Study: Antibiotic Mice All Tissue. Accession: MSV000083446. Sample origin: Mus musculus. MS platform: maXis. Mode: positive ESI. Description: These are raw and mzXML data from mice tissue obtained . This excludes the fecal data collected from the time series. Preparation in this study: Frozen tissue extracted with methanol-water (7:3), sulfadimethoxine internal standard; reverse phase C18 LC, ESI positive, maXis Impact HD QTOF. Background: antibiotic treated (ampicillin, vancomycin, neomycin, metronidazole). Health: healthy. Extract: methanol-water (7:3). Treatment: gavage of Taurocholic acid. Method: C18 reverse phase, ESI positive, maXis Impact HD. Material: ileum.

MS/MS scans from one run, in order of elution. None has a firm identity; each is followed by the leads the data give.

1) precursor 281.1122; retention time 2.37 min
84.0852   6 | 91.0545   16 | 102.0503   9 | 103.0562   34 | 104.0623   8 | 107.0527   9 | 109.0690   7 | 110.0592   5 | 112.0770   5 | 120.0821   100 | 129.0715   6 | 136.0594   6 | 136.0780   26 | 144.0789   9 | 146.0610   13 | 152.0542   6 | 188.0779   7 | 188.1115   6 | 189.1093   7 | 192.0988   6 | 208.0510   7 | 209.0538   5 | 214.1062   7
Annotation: Composition C13H17N2O5+; not identified further. This scan alone may not settle the call.

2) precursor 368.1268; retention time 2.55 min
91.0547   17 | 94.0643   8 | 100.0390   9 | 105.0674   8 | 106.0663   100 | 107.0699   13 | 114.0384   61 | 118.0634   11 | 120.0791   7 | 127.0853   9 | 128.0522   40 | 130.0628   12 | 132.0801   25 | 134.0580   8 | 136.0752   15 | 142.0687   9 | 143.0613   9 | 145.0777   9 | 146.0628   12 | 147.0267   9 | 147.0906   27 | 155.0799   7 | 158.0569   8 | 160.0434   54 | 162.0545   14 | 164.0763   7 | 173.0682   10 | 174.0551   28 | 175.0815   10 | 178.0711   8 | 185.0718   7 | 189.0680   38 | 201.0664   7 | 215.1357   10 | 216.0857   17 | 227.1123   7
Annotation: Ion C16H22N3O5S+, likely [M+H]+ of C16H21N3O5S; structure open. Class: Carboxylic acids and derivatives.
Fragment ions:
m/z 91.0547 C7H7+
m/z 94.0643 C6H8N+
m/z 100.0390 C4H6NO2+
m/z 127.0853 C6H11N2O+
m/z 128.0522 C6H10NS+
m/z 132.0801 C9H10N+
m/z 136.0752 C8H10NO+
m/z 142.0687 C7H12NS+
m/z 143.0613 C9H7N2+
m/z 146.0628 C6H12NOS+
m/z 147.0267 C9H7S+
m/z 147.0906 C9H11N2+
m/z 160.0434 C6H10NO2S+
m/z 162.0545 C9H8NO2+
m/z 174.0551 C10H8NO2+
m/z 178.0711 C6H12NO5+
m/z 185.0718 C11H9N2O+
m/z 189.0680 C7H13N2O2S+
m/z 201.0664 C11H9N2O2+
m/z 216.0857 C9H14NO5+
Chance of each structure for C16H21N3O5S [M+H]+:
CC1(C)SC(C(NC(=O)C(N)c2ccccc2)C(=O)O)NC1C(=O)O (0.48)
not listed (0.52)

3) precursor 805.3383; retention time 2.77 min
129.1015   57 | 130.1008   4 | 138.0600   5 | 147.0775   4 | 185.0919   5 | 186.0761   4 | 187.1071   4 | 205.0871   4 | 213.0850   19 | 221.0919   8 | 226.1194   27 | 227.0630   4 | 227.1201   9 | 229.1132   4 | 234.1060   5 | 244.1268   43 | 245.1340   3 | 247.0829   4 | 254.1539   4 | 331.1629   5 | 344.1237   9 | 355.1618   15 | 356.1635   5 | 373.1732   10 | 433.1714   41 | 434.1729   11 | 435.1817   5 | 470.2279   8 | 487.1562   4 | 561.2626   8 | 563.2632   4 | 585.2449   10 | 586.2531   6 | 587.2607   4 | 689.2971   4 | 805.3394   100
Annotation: Best ion formula, uncertain: C32H53N8O14S+.
Fragment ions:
m/z 129.1015 C6H13N2O+
m/z 187.1071 C8H15N2O3+
m/z 226.1194 C10H16N3O3+
m/z 229.1132 C5H17N4O6+
m/z 234.1060 C12H16N3S+
m/z 805.3394 C32H53N8O14S+ (precursor)

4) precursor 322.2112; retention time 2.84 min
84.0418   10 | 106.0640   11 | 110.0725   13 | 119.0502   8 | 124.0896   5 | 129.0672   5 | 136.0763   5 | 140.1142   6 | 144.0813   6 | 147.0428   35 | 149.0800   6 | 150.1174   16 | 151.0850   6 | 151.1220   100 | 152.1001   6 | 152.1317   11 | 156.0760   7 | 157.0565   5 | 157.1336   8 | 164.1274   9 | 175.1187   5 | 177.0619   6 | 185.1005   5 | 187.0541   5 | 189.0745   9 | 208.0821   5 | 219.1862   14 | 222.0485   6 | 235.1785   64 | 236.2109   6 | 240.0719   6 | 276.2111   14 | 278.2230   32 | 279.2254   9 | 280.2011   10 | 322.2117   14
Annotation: Ion C17H28N3O3+, likely [M+H]+ of C17H27N3O3; structure open.
Fragment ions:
m/z 106.0640 C7H8N+
m/z 136.0763 C8H10NO+
m/z 144.0813 C10H10N+
m/z 151.1220 C9H15N2+
m/z 156.0760 C6H10N3O2+
m/z 157.1336 C8H17N2O+
m/z 164.1274 C7H18NO3+
m/z 219.1862 C14H23N2+
m/z 235.1785 C14H23N2O+ (C3H5NO2 lost)
m/z 236.2109 C14H26N3+ (C3H2O3 lost)
m/z 278.2230 C16H28N3O+ (CO2 lost)
m/z 280.2011 C15H26N3O2+ (C2H2O lost)
m/z 322.2117 C17H28N3O3+ (precursor)

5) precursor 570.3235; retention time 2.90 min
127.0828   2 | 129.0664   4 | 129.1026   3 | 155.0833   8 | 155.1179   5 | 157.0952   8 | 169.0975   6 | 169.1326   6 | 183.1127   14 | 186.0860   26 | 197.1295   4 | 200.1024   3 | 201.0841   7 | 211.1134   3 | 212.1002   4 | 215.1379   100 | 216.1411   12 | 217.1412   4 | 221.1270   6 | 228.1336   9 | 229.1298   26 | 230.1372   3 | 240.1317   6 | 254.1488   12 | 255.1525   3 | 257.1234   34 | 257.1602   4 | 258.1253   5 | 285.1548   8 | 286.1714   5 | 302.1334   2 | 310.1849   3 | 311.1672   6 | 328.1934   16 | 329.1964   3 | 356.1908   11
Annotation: Ion C25H44N7O8+, likely [M+H]+ of C25H43N7O8; structure open.
Fragment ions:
m/z 129.0664 C5H9N2O2+
m/z 155.1179 C8H15N2O+
m/z 169.0975 C8H13N2O2+
m/z 169.1326 C9H17N2O+
m/z 183.1127 C9H15N2O2+
m/z 215.1379 C10H19N2O3+
m/z 228.1336 C10H18N3O3+
m/z 229.1298 C9H17N4O3+
m/z 254.1488 C12H20N3O3+
m/z 286.1714 C8H24N5O6+
m/z 311.1672 C9H23N6O6+
m/z 328.1934 C9H26N7O6+

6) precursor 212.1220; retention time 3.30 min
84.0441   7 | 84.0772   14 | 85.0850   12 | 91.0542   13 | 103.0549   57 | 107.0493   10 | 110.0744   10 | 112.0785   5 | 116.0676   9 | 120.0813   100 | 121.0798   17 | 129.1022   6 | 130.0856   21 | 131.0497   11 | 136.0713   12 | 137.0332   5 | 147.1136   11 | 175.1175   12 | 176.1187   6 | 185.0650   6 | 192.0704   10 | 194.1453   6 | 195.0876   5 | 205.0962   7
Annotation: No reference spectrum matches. Formula: undetermined. Fragments with one fitting formula: 120.0813 C8H10N+, 91.0542 C7H7+.

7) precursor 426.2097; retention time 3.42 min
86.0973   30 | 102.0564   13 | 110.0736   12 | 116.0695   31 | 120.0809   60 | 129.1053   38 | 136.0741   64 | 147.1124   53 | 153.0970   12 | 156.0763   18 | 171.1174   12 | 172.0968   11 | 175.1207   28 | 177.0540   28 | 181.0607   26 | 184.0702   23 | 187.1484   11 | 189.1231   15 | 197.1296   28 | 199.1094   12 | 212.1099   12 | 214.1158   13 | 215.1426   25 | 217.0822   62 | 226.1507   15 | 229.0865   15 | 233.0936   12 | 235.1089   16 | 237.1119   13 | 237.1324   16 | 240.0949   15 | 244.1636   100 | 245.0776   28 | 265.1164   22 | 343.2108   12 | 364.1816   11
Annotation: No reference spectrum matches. Formula: undetermined. Fragments with one fitting formula: 171.1174 C13H15+, 147.1124 C6H15N2O2+, 120.0809 C8H10N+, 116.0695 C5H10NO2+, 86.0973 C5H12N+.

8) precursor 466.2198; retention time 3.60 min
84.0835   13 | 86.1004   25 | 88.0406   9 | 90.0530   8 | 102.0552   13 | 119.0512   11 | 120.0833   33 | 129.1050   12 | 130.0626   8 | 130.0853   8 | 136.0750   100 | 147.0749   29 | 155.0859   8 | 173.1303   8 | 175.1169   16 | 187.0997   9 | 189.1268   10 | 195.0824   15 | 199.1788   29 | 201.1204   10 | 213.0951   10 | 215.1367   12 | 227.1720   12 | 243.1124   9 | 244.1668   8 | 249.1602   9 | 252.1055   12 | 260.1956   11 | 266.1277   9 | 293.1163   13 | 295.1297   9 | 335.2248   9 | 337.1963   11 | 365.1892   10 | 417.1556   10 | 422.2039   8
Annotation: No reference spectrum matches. Formula: undetermined. Fragments with one fitting formula: 155.0859 C12H11+, 102.0552 C4H8NO2+.

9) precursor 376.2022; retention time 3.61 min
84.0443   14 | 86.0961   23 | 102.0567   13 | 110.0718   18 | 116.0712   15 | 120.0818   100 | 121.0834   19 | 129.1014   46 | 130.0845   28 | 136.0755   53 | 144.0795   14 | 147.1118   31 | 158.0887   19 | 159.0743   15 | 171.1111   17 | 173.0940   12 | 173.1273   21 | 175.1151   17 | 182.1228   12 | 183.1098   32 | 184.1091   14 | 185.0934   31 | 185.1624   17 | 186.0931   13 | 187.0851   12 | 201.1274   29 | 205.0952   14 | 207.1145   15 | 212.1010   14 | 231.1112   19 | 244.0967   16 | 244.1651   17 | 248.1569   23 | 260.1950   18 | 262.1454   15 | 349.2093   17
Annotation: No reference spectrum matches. Formula: undetermined. Fragments with one fitting formula: 147.1118 C6H15N2O2+, 120.0818 C8H10N+, 116.0712 C5H10NO2+, 86.0961 C5H12N+, 84.0443 C4H6NO+.

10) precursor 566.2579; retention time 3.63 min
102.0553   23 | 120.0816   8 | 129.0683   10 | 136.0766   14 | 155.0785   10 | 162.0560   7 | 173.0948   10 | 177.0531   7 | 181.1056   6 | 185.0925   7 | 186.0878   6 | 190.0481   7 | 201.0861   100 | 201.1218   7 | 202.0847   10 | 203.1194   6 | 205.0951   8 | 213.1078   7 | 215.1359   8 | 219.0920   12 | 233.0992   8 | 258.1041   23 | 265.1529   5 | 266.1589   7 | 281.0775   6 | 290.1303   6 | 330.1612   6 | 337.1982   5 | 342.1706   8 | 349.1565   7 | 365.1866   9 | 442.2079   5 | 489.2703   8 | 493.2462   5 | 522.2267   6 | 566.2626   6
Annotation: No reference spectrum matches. Formula: undetermined. Fragments with one fitting formula: 136.0766 C8H10NO+, 120.0816 C8H10N+, 102.0553 C4H8NO2+.

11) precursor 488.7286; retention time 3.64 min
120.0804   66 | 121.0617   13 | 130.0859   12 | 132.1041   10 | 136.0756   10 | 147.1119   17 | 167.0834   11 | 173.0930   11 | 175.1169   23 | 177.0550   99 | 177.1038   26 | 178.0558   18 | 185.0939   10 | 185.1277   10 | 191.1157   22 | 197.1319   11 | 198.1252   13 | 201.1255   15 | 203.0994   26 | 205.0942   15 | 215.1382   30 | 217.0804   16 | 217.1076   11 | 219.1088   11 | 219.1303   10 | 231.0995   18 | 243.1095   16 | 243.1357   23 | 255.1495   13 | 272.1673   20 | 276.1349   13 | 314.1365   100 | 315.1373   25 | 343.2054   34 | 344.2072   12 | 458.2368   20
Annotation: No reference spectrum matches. Formula: undetermined. Fragments with one fitting formula: 147.1119 C6H15N2O2+, 120.0804 C8H10N+.

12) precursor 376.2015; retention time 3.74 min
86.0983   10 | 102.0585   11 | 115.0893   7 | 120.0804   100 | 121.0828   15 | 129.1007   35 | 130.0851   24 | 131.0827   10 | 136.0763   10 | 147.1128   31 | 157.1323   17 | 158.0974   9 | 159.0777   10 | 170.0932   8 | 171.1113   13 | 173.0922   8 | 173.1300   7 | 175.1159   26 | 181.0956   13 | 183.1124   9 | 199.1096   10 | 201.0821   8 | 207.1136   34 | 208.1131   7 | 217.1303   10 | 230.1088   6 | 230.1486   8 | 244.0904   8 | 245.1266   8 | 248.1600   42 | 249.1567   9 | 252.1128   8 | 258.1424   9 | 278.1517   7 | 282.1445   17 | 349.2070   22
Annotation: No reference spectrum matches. Formula: undetermined. Fragments with one fitting formula: 158.0974 C11H12N+, 136.0763 C8H10NO+, 120.0804 C8H10N+.

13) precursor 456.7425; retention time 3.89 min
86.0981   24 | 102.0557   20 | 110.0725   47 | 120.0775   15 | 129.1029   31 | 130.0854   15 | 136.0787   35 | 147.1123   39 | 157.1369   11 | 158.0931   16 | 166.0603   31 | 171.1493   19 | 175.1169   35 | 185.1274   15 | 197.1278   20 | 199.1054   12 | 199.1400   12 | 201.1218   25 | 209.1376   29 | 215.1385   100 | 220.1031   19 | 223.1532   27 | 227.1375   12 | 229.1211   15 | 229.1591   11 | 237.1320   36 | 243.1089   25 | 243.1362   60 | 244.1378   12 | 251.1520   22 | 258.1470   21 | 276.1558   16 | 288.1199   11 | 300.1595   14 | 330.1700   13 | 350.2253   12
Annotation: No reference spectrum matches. Formula: undetermined. Fragments with one fitting formula: 147.1123 C6H15N2O2+, 129.1029 C6H13N2O+, 102.0557 C4H8NO2+.

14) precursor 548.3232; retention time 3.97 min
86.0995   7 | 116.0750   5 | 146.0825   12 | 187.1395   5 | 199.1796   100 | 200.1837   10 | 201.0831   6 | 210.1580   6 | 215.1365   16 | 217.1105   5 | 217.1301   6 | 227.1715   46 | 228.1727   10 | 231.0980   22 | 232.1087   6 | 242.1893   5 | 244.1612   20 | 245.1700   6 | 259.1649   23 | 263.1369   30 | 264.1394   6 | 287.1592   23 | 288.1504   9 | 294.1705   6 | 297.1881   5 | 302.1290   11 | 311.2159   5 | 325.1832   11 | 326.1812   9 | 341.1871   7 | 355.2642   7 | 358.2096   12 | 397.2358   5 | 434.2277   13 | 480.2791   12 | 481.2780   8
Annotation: Best ion formula, uncertain: C27H50NO8S+. This spectrum alone may not be enough to confirm it. Some main peaks are unassigned, so the spectrum may be mixed.

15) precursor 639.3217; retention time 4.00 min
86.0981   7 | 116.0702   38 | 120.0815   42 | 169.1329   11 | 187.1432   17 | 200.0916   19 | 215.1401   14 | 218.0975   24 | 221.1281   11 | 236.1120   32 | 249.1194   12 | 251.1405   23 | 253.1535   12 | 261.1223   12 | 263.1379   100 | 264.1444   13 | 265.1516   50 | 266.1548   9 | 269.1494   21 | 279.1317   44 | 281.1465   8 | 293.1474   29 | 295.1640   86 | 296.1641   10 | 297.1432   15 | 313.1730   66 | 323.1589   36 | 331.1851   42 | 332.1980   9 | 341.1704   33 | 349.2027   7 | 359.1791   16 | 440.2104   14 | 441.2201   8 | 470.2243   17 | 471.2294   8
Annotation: Best ion formula, uncertain: C30H47N4O11+.
Fragment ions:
m/z 116.0702 C5H10NO2+
m/z 120.0815 C8H10N+
m/z 169.1329 C9H17N2O+
m/z 187.1432 C9H19N2O2+
m/z 200.0916 C9H14NO4+
m/z 215.1401 C10H19N2O3+
m/z 218.0975 C16H12N+
m/z 221.1281 C12H17N2O2+
m/z 236.1120 C9H18NO6+
m/z 249.1194 C8H17N4O5+
m/z 251.1405 C13H19N2O3+
m/z 253.1535 C13H21N2O3+
m/z 261.1223 C14H17N2O3+
m/z 263.1379 C14H19N2O3+
m/z 264.1444 C11H22NO6+
m/z 269.1494 C13H21N2O4+
m/z 293.1474 C15H21N2O4+
m/z 295.1640 C15H23N2O4+
m/z 296.1641 C19H22NO2+
m/z 297.1432 C14H21N2O5+
m/z 323.1589 C16H23N2O5+
m/z 331.1851 C15H27N2O6+
m/z 341.1704 C16H25N2O6+
m/z 440.2104 C18H34NO11+
Chance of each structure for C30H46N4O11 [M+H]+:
CC(C)CC(NC(=O)C(NCC(=O)C(O)C(O)C(O)CO)C(C)O)C(=O)NC(Cc1ccccc1)C(=O)N1CCCC1C(=O)O (in silico) (0.14)
not listed (0.86)
